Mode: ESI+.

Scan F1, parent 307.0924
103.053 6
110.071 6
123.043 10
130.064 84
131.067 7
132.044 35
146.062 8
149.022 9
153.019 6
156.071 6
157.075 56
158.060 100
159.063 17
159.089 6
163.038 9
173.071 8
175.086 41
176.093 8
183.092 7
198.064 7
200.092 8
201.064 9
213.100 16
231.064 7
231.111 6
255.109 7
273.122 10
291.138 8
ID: Ranked ion formulas (unconfirmed): C14H15N2O6+ 0.62. If right, neutral C14H14N2O6, [M+H]+. If C14H15N2O6+: fragments: 231.064 C13H11O4+, 201.064 C11H9N2O2+, 183.092 C12H11N2+, 175.086 C10H11N2O+, 173.071 C10H9N2O+, 163.038 C9H7O3+, 158.060 C10H8NO+, 157.075 C10H9N2+, 153.019 C7H5O4+, 149.022 C8H5O3+, 132.044 C8H6NO+, 130.064 C9H8N+, 123.043 C7H7O2+. It comes off at 4.5 min.

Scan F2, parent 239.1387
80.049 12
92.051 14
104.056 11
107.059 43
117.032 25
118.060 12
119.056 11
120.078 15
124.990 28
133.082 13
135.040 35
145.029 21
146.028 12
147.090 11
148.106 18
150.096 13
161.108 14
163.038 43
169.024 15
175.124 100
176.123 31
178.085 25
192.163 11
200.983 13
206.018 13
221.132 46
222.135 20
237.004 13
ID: Ion C12H19N2O3+, likely [M+H]+ of C12H18N2O3; structure open. Much of the strong signal is not assigned to this ion. It comes off at 4.5 min.

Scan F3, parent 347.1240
108.040 18
136.106 20
150.127 20
169.078 24
178.123 39 C11H16NO+
179.127 17
194.119 22 C11H16NO2+
207.085 18
211.086 46 C13H11N2O+
222.112 98 C12H16NO3+
224.123 47
235.085 25 C15H11N2O+
236.092 20 C12H14NO4+
246.109 19
248.091 22 C13H14NO4+ (loss of C4H5NO2)
249.122 20 C13H17N2O3+ (loss of C4H2O3)
250.106 100 C13H16NO4+ (loss of C4H3NO2)
251.109 29
264.121 36 C14H18NO4+ (loss of C3HNO2)
265.097 26 C16H13N2O2+ (loss of CH6O4)
274.108 35 C15H16NO4+ (loss of C2H3NO2)
283.105 34 C13H17NO6+•
290.148 18
291.132 20 C15H19N2O4+ (loss of C2O2)
292.121 49
301.115 20
329.114 70 C17H17N2O5+ (loss of H2O)
330.112 23
ID: Ion formula probably C17H19N2O6+. It comes off at 4.5 min.

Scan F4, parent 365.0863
86.064 4
111.042 4
157.053 4
163.039 6 C9H7O3+
165.017 30 C8H5O4+
167.034 100 C8H7O4+
168.040 5
169.035 6 C4H9O7+
176.066 5
188.076 4
195.113 4
197.070 4
198.101 4
204.098 4
219.081 4 C16H11O+
231.139 5
233.093 6
242.062 5
245.042 7
272.065 5
288.063 17 C15H12O6+•
289.066 5
315.054 9
317.108 5
319.082 6 C16H15O7+ (loss of CH2O2)
334.070 5
347.072 5
363.196 5
ID: Ion formula probably C17H17O9+. It comes off at 4.6 min.

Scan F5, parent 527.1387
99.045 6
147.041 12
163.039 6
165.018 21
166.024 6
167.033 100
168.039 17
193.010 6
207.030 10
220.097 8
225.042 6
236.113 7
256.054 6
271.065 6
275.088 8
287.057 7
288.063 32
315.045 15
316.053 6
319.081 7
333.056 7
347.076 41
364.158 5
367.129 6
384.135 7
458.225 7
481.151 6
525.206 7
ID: Losses from the precursor: C6H12O6 to 347.076. By mass alone: 99.045 C5H7O2+. It comes off at 4.6 min.

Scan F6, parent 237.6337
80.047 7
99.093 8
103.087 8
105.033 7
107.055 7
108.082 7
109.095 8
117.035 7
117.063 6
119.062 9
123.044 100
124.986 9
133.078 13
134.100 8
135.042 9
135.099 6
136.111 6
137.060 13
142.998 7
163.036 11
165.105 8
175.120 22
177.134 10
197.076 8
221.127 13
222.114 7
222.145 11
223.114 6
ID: Unknown. It comes off at 4.6 min.

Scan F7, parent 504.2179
106.049 5 C3H8NO3+
117.050 4
118.066 5 C8H8N+
119.052 5
130.050 6 C5H8NO3+
163.035 6 C4H7N2O5+
167.065 5 C4H11N2O5+
175.086 7 C10H11N2O+
180.107 5
191.082 100 C10H11N2O2+
192.087 10
203.087 4 C16H11+
208.113 4 C15H14N+
214.200 4
233.092 5 C12H13N2O3+
239.102 4 C11H15N2O4+
243.118 5
251.159 4 C10H23N2O5+
271.145 5 C16H19N2O2+
289.119 6
307.129 55 C15H19N2O5+
308.128 9 C19H18NO3+
325.140 93 C15H21N2O6+
326.139 14 C19H20NO4+
326.194 4
327.142 6
468.181 6
501.222 5
ID: Ion formula probably C21H34N3O11+. This ion alone may not settle the call. It comes off at 4.6 min.

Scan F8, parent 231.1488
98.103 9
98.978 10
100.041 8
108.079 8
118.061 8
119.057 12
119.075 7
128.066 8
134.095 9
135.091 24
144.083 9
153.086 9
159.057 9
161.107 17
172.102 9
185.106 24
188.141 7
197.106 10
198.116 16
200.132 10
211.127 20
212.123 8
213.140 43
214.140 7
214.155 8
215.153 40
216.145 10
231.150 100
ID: Ion C14H19N2O+, likely [M+H]+ of C14H18N2O; structure open. It comes off at 4.7 min.

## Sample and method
Sample origin: Solanum tuberosum
Instrument: maXis Impact
Flesh color: Purple
Treatment: Fries
Material: potato tuber
Method: C18 reversed-phase, positive polarity, maXis Impact
Strain: All Blue
Data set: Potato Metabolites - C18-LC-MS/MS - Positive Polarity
Tags: Potato metabolites
